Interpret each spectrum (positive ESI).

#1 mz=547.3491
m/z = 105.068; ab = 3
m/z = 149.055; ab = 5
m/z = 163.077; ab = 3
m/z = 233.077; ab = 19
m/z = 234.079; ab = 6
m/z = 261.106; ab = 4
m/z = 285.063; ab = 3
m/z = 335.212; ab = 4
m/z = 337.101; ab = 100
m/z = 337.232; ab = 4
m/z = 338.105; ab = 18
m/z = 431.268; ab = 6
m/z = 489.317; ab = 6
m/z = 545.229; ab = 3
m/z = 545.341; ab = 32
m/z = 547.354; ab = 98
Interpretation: Ion formula probably C28H51O10+. Another ion of the same compound would help confirm this. Much of the strong signal is not assigned to this ion. Eluted at 5.8 min.

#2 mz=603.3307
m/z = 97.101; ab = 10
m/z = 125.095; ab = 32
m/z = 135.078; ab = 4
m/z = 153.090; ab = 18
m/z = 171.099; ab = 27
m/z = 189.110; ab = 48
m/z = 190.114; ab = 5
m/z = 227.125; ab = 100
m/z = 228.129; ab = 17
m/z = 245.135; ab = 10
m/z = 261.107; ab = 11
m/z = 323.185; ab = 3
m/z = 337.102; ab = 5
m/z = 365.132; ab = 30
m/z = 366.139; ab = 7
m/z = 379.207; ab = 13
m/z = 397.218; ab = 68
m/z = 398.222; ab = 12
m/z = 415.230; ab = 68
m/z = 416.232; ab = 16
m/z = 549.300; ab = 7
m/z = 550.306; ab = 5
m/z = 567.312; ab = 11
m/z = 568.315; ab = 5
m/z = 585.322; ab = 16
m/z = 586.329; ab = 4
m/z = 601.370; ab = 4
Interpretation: Ion formula probably C30H51O12+. Another ion of the same compound would help confirm this. Much of the strong signal is not assigned to this ion. Eluted at 5.8 min.

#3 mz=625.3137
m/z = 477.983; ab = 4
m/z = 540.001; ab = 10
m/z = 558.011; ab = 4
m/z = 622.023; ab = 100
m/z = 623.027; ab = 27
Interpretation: Ion formula probably C30H50NaO12+. A better scan would help confirm this. Much of the strong signal is not assigned to this ion. Eluted at 5.9 min.

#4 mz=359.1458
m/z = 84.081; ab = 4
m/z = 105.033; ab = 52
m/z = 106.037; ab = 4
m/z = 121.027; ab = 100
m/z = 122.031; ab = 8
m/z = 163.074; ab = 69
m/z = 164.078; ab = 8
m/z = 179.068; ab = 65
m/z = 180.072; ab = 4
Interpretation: C20H23O6+; most likely C20H22O6 as [M+H]+. No structure assigned. Class: Benzene and substituted derivatives. A better scan would help confirm this. (p = 0.87). Eluted at 5.9 min.
Annotated peaks: 105.033 = C7H5O+; 121.027 = C7H5O2+

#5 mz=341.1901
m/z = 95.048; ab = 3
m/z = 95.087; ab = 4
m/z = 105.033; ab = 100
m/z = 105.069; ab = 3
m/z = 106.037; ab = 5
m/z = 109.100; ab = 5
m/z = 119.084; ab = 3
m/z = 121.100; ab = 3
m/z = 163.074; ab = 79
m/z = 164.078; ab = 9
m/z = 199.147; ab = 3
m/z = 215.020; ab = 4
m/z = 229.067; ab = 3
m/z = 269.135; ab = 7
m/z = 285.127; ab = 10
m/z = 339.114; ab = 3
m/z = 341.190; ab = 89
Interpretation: Losses from the precursor: C4H8 to 285.127. Ranked ion formulas (unconfirmed): C17H29N2O3S+ (score 0.32, explains 86%). Eluted at 5.9 min.

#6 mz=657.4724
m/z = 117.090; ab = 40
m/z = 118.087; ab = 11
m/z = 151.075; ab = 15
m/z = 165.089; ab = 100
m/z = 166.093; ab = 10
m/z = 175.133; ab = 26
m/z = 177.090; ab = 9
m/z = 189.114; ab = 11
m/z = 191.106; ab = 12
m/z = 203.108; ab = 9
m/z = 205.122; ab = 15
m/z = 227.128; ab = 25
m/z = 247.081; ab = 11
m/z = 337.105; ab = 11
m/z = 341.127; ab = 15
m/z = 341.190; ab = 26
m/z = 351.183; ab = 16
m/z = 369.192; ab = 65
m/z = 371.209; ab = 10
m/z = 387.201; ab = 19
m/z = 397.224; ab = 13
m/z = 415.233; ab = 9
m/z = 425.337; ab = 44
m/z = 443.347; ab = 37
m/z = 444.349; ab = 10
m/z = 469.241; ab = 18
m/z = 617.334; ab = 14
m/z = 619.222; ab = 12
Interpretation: Ion formula probably C33H69O12+. The call may need more than this one scan. Much of the strong signal is not assigned to this ion. Eluted at 6.0 min.

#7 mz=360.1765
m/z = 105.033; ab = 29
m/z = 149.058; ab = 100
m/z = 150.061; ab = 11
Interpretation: Ion formula probably C20H26NO5+. A better scan would help confirm this. Much of the strong signal is not assigned to this ion. Eluted at 6.0 min.

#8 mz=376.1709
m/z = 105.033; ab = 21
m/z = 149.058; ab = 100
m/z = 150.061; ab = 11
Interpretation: The ion is C20H26NO6+. A better scan would help confirm this. Much of the strong signal is not assigned to this ion. Eluted at 6.1 min.

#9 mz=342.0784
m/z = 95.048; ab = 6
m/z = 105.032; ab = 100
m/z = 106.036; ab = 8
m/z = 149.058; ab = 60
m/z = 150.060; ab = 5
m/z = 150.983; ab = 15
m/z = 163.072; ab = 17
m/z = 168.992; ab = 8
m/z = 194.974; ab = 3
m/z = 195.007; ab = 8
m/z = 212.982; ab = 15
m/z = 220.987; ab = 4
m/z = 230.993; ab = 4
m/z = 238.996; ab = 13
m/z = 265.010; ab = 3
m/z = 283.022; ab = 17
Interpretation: Likely calcium adduct ion: CaC17H19N2OCl+. (p = 0.55). Eluted at 6.1 min.

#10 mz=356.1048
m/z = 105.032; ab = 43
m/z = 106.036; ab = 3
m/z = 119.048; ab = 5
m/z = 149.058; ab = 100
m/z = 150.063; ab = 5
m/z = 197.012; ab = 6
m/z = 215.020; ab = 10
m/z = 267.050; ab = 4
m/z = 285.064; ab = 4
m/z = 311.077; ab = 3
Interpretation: Ranked ion formulas (unconfirmed): C12H19N3NaO8+ (score 0.11, explains 92%); C14H18N3O8+ (score 0.08, explains 98%). Eluted at 6.1 min.

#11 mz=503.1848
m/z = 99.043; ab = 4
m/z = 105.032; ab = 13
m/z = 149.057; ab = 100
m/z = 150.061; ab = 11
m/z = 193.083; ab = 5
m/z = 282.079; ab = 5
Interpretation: Ion formula probably C26H31O10+. A better scan would help confirm this. Much of the strong signal is not assigned to this ion. Eluted at 6.2 min.

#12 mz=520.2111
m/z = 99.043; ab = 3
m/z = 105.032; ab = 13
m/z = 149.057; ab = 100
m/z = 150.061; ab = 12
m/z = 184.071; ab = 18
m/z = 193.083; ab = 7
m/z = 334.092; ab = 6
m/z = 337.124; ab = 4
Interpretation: Ion formula probably C26H34NO10+. A better scan would help confirm this. Much of the strong signal is not assigned to this ion. Eluted at 6.2 min.

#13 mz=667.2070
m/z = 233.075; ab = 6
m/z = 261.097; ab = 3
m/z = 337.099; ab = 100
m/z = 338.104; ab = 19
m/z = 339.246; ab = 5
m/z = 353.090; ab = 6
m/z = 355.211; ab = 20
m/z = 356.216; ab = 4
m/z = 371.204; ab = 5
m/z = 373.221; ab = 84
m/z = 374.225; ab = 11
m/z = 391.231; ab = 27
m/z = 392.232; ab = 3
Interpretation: Ranked ion formulas (unconfirmed): C31H41O12P2+ (score 0.21, explains 98%). Eluted at 6.2 min.

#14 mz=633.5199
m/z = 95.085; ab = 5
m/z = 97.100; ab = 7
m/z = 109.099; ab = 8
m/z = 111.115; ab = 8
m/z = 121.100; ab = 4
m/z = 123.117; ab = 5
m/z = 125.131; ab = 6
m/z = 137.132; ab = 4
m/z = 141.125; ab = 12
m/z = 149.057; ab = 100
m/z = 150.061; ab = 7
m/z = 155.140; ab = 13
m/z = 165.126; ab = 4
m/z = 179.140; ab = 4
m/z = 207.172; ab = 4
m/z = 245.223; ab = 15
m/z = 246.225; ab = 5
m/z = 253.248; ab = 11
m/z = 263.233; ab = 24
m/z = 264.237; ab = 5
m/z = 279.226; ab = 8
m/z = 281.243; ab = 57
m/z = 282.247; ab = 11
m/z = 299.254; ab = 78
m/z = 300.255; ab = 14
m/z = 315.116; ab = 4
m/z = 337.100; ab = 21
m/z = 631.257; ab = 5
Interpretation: Fragments with one fitting formula: 125.131 C9H17+, 97.100 C7H13+. Eluted at 6.2 min.

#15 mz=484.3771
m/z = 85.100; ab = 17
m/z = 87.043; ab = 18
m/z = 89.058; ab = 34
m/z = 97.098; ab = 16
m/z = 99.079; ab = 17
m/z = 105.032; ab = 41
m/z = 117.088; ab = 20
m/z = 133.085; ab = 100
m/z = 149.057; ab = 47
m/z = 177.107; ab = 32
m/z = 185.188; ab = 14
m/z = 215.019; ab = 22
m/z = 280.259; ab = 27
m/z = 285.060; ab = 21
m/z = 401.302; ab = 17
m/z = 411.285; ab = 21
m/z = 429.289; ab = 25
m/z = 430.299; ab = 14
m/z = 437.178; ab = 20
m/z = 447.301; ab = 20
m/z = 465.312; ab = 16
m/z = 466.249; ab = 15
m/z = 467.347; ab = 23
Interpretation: Fragments with one fitting formula: 87.043 C4H7O2+, 85.100 C6H13+. Eluted at 6.4 min.

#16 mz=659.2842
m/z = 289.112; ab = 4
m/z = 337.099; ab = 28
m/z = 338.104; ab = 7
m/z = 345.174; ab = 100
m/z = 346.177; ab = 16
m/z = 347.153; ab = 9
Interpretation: Ranked ion formulas (unconfirmed): C38H43O10+ (score 0.28, explains 94%). Eluted at 6.5 min.

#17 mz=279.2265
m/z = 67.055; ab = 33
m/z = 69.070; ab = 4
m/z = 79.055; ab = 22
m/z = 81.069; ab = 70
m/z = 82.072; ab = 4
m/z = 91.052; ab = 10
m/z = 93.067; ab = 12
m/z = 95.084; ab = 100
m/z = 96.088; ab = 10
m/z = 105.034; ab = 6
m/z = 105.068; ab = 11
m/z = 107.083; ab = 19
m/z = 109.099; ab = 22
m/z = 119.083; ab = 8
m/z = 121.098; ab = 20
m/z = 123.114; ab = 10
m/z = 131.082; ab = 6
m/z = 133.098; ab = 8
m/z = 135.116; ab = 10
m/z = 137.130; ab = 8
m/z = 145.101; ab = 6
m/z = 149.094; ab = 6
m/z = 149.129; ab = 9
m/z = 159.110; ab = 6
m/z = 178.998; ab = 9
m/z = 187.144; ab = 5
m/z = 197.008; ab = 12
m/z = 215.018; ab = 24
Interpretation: Fragments with one fitting formula: 79.055 C6H7+, 67.055 C5H7+. Eluted at 6.6 min.

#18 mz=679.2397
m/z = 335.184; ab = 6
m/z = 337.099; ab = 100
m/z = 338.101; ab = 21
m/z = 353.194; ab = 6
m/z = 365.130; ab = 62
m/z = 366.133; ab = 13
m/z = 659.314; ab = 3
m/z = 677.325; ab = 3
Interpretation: Ranked ion formulas (unconfirmed): C36H39O13+ (score 0.19, explains 87%); C29H43O18+ (score 0.14, explains 87%). Eluted at 6.6 min.

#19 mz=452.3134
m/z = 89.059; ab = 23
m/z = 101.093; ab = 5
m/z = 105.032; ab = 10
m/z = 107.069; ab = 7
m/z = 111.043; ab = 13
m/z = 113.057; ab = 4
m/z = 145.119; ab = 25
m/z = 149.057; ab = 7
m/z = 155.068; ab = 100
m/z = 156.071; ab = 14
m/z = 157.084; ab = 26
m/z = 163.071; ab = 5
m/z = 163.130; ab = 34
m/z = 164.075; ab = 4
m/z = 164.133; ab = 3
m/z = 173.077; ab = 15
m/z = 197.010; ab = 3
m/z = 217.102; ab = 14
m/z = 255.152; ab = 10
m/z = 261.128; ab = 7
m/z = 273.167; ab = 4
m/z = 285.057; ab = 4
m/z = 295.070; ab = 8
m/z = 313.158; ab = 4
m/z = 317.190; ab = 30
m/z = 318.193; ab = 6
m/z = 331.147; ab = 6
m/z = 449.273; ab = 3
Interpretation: Fragments with one fitting formula: 107.069 C4H11O3+, 89.059 C4H9O2+. Eluted at 6.7 min.

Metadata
Source: Homo sapiens
MS platform: maXis
Preparation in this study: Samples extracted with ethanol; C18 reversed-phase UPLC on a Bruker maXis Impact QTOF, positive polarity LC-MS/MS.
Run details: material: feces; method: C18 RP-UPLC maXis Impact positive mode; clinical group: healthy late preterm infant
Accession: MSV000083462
